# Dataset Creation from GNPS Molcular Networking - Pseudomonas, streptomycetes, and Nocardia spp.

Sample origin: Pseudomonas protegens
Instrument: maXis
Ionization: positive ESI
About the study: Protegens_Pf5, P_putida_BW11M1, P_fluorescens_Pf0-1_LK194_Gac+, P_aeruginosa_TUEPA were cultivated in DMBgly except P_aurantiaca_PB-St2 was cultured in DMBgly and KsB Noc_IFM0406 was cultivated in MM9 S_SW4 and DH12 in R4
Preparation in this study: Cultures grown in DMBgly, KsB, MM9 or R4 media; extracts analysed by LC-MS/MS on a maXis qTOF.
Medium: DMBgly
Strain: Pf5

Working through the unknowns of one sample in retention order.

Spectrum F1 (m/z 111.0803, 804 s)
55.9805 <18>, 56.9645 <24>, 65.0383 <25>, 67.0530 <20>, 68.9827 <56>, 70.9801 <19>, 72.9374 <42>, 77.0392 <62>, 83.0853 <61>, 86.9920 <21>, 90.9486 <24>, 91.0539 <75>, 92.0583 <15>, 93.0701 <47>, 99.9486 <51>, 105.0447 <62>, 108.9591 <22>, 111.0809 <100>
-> Precursor loses H2O to 93.0701, CO to 83.0853, C2H6O to 65.0383. Small ions: 93.0701 C7H9+, 83.0853 C6H11+, 65.0383 C5H5+.

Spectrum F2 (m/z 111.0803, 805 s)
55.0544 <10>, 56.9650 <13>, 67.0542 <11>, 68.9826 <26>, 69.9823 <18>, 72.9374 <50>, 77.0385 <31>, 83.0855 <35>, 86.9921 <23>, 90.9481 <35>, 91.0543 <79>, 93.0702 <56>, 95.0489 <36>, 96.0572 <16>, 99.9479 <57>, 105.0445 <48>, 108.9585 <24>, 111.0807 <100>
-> C7H11O+; most likely C7H10O as [M+H]+. No structure assigned.

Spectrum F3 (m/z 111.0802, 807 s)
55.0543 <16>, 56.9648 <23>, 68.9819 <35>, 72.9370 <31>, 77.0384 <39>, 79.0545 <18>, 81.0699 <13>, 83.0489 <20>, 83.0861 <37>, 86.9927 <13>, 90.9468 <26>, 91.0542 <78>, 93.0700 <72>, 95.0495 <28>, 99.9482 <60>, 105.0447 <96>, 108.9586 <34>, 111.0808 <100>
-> C7H11O+; most likely C7H10O as [M+H]+. No structure assigned.

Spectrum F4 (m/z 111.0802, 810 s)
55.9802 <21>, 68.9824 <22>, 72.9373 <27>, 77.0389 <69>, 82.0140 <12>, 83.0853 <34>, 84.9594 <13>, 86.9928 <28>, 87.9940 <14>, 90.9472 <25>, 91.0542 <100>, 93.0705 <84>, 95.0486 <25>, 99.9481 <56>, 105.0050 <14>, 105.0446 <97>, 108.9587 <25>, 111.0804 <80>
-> C7H11O+; most likely C7H10O as [M+H]+. No structure assigned.

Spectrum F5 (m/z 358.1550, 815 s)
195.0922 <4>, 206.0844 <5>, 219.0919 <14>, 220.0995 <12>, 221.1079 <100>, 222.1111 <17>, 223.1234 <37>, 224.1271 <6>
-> Ranked ion formulas (unconfirmed): C22H20N3O2+ (score 0.30, explains 82%).

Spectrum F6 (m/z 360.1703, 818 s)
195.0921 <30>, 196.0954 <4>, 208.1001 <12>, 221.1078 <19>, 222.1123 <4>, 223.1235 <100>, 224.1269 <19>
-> Ranked ion formulas (unconfirmed): C22H22N3O2+ (score 0.77, explains 74%). Top candidate: [M+H]+ of C22H21N3O2. Assuming C22H22N3O2+: fragment formulas: 223.1235 C15H15N2+, 221.1078 C15H13N2+, 195.0921 C13H11N2+.

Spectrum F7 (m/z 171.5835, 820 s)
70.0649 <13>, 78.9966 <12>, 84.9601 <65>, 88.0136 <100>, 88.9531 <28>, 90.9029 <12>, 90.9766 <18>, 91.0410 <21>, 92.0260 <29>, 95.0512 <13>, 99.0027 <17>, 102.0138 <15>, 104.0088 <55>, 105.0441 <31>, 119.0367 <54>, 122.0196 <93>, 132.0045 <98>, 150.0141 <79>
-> Unassigned.

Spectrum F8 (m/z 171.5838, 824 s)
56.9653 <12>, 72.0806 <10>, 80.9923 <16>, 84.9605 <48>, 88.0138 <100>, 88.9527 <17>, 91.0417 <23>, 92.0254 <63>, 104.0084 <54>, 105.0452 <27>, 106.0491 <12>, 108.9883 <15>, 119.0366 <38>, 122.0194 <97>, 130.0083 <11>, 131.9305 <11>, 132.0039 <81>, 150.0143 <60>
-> No confident match or formula.

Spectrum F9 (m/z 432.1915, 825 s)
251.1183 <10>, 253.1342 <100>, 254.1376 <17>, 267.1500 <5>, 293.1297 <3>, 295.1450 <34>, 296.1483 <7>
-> Ranked ion formulas (unconfirmed): C20H31N3NaO4S+ (score 0.12, explains 100%).

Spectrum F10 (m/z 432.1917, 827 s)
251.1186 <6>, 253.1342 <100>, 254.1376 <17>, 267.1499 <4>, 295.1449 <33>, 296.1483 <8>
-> Ranked ion formulas (unconfirmed): C20H31N3NaO4S+ (score 0.14, explains 100%).

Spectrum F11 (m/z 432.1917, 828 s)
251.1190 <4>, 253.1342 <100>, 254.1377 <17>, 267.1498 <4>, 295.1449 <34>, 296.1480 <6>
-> Ranked ion formulas (unconfirmed): C20H31N3NaO4S+ (score 0.15, explains 100%).

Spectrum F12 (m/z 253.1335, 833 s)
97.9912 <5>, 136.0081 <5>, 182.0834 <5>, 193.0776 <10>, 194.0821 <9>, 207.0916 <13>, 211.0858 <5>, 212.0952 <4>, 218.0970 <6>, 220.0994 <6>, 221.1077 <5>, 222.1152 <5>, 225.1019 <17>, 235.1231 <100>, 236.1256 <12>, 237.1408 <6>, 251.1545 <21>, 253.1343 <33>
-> C16H17N2O+; most likely C16H16N2O as [M+H]+. No structure assigned.
Assigned peaks: 253.1343: C16H17N2O+ precursor; 235.1231: C16H15N2+ loss of H2O; 225.1019: C14H13N2O+ loss of C2H4; 221.1077: C15H13N2+ loss of CH4O; 218.0970: C16H12N+ loss of H2O + NH3; 207.0916: C14H11N2+ loss of C2H6O

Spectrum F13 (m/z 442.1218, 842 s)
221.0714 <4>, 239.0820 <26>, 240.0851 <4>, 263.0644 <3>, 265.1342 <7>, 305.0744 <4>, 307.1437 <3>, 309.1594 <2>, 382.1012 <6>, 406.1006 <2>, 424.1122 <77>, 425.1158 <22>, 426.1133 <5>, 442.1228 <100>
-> Precursor loses H2O to 424.1122. Ranked ion formulas (unconfirmed): C25H20N3O3S+ (score 0.61, explains 71%). Top candidate: [M+H]+ of C25H19N3O3S. Assuming C25H20N3O3S+: main product ions: 424.1122 C25H18N3O2S+, 382.1012 C23H16N3OS+, 305.0744 C18H13N2OS+, 239.0820 C14H11N2O2+, 221.0714 C14H9N2O+.

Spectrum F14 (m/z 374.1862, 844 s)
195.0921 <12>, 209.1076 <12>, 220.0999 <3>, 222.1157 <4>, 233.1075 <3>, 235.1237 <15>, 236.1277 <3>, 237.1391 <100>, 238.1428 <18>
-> Ion formula probably C23H24N3O2+.
Assigned peaks: 237.1391: C16H17N2+; 235.1237: C16H15N2+; 209.1076: C14H13N2+; 195.0921: C13H11N2+

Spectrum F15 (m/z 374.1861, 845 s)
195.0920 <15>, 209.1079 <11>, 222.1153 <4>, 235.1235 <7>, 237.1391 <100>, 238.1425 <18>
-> Ion formula probably C23H24N3O2+.
Assigned peaks: 237.1391: C16H17N2+; 235.1235: C16H15N2+; 209.1079: C14H13N2+; 195.0920: C13H11N2+

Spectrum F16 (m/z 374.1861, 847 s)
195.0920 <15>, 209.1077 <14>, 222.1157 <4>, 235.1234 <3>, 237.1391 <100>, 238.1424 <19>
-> Ion formula probably C23H24N3O2+.
Assigned peaks: 237.1391: C16H17N2+; 209.1077: C14H13N2+; 195.0920: C13H11N2+

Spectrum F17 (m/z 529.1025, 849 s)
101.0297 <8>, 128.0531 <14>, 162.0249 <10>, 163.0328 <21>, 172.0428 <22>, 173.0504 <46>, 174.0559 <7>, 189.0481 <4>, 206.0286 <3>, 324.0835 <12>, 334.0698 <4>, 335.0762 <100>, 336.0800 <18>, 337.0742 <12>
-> Ion formula probably C24H25N4O4S3+. Another ion of the same compound would help confirm this.
Assigned peaks: 334.0698: C23H12NS+; 172.0428: C7H10NO2S+; 163.0328: C8H7N2S+; 128.0531: C6H10NS+

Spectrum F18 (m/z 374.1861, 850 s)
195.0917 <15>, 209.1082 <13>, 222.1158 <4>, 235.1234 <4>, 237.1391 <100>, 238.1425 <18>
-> Ion formula probably C23H24N3O2+.
Assigned peaks: 237.1391: C16H17N2+; 209.1082: C14H13N2+; 195.0917: C13H11N2+

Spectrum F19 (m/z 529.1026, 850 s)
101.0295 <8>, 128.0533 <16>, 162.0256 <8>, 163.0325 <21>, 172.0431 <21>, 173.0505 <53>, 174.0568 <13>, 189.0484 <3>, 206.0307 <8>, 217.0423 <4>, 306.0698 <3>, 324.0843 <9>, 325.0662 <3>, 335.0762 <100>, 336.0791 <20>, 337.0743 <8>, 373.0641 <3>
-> Ion formula probably C24H25N4O4S3+. Another ion of the same compound would help confirm this.
Assigned peaks: 206.0307: C7H12NO2S2+; 172.0431: C7H10NO2S+; 163.0325: C8H7N2S+; 128.0533: C6H10NS+

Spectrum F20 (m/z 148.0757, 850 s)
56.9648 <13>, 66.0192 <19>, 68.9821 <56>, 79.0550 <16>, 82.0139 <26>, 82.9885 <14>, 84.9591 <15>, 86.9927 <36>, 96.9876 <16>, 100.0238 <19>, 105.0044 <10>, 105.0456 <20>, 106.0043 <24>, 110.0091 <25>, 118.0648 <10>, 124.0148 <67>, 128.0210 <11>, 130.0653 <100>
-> C9H10NO+; most likely C9H9NO as [M+H]+. No structure assigned. Some main peaks are unassigned, so the spectrum may be mixed.

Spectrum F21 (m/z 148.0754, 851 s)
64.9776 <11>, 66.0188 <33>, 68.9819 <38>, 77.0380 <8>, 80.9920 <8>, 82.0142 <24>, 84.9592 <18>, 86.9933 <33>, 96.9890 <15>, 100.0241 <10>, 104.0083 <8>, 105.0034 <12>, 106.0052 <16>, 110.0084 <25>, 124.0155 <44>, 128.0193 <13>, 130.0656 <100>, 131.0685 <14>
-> C9H10NO+; most likely C9H9NO as [M+H]+. No structure assigned. Some main peaks are unassigned, so the spectrum may be mixed.

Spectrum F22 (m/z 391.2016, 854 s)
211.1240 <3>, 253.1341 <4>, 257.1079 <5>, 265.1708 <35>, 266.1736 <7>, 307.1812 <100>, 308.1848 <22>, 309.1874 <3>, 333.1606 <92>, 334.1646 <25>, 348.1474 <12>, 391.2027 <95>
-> Ranked ion formulas (unconfirmed): C21H28FN2O4+ (score 0.32, explains 83%).

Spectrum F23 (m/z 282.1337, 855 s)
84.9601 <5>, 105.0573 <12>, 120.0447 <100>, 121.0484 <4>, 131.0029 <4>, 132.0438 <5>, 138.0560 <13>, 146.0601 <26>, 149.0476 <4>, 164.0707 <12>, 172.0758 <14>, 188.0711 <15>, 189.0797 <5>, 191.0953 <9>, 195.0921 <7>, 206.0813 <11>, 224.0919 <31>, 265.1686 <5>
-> Ranked ion formulas (unconfirmed): C14H20NO5+ (score 0.74, explains 67%). Top candidate: [M+H]+ of C14H19NO5. Assuming C14H20NO5+: fragment formulas: 224.0919 C11H14NO4+, 206.0813 C11H12NO3+, 188.0711 C11H10NO2+, 172.0758 C11H10NO+, 164.0707 C9H10NO2+, 146.0601 C9H8NO+, 138.0560 C7H8NO2+, 132.0438 C8H6NO+, 120.0447 C7H6NO+.

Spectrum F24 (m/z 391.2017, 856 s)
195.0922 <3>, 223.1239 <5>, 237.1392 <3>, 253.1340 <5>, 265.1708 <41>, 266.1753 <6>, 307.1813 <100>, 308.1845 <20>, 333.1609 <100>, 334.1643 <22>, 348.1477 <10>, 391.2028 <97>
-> Ranked ion formulas (unconfirmed): C24H27N2O3+ (score 0.30, explains 73%).

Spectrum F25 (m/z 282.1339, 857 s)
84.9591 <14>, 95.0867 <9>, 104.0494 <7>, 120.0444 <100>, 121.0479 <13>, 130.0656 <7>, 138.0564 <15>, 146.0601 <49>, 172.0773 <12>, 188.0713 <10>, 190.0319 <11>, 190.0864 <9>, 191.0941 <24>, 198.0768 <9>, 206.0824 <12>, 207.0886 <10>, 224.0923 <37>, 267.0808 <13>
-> Small ions: 130.0656 C9H8N+, 104.0494 C7H6N+. Ranked ion formulas (unconfirmed): C14H20NO5+ (score 0.17, explains 62%).
